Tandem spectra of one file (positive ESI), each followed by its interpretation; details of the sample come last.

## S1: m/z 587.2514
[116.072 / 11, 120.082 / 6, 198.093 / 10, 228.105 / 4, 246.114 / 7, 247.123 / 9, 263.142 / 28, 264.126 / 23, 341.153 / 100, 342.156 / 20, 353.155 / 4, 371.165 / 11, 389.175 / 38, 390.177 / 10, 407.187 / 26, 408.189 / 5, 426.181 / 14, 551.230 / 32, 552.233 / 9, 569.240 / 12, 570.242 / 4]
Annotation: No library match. No formula scored well. Neutral losses: H2O to 569.240, 2 H2O to 551.230, C6H12O6 to 407.187. Low-mass fragments fit 120.082 C8H10N+. Elutes at 3.0 min.

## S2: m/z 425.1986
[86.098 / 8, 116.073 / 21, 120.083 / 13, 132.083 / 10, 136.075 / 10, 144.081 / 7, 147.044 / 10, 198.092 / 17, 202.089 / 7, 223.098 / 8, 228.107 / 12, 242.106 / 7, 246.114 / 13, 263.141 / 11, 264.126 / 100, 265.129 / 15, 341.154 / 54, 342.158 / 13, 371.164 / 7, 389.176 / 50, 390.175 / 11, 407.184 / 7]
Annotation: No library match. Tentative formulas, best first: C23H26FN4O3+ 0.19. Neutral losses: 2 H2O to 389.176. Low-mass fragments fit 144.081 C10H10N+. Elutes at 2.8 min.

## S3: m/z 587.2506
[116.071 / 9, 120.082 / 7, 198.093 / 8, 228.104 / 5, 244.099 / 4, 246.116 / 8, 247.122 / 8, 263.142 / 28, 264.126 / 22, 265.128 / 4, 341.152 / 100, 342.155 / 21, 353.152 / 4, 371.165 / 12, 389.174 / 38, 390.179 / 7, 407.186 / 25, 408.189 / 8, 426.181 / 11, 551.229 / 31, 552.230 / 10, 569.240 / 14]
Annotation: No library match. No formula scored well. Neutral losses: H2O to 569.240, 2 H2O to 551.229, C6H12O6 to 407.186. Low-mass fragments fit 116.071 C5H10NO2+. Elutes at 2.8 min.

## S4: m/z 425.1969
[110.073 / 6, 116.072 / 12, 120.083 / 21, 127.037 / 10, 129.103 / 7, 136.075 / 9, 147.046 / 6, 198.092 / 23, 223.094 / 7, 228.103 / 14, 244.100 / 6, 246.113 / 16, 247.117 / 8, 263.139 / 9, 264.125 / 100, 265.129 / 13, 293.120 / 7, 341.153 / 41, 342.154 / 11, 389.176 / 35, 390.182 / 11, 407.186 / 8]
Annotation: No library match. No formula scored well. Neutral losses: 2 H2O to 389.176. Low-mass fragments fit 129.103 C6H13N2O+, 116.072 C5H10NO2+. Elutes at 2.8 min.

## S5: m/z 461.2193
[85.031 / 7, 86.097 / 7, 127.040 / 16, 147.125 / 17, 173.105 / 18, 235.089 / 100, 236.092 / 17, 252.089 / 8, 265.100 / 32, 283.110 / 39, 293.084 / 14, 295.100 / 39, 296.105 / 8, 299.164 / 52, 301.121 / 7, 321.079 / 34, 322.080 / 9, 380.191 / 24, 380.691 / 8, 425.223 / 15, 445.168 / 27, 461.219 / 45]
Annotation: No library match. No formula scored well. Low-mass fragments fit 147.125 C5H15N4O+, 86.097 C5H12N+. Elutes at 3.0 min.

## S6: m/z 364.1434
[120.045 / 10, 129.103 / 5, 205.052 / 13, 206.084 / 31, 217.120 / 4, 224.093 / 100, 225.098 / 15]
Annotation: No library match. No formula scored well. Elutes at 2.9 min.

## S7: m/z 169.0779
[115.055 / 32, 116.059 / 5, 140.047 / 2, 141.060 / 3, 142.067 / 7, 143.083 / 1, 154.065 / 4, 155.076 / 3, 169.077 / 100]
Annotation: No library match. No formula scored well. Neutral losses: HCN to 142.067. Low-mass fragments fit 115.055 C9H7+. Elutes at 3.0 min.

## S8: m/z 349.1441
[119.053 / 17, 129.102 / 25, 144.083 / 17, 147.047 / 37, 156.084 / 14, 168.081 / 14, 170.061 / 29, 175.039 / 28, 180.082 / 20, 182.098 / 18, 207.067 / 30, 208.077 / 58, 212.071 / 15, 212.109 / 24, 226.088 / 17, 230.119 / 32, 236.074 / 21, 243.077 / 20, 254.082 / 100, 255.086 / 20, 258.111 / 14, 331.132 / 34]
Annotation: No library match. Tentative formulas, best first: C14H25N2O6S+ 0.13. Neutral losses: H2O to 331.132. Elutes at 3.0 min.

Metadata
Source given for the study: food fermentation metagenome
Instrument: maXis
Preparation in this study: Standard ethanol extraction; C18 reversed-phase UHPLC; Bruker maXis Impact QTOF, positive mode data-dependent MS/MS.
Extract: ethanol
Method: C18 UHPLC, positive mode, maXis Impact
Material: pumpkin beer home brew AS sample
Beverage type: grain/grass
Data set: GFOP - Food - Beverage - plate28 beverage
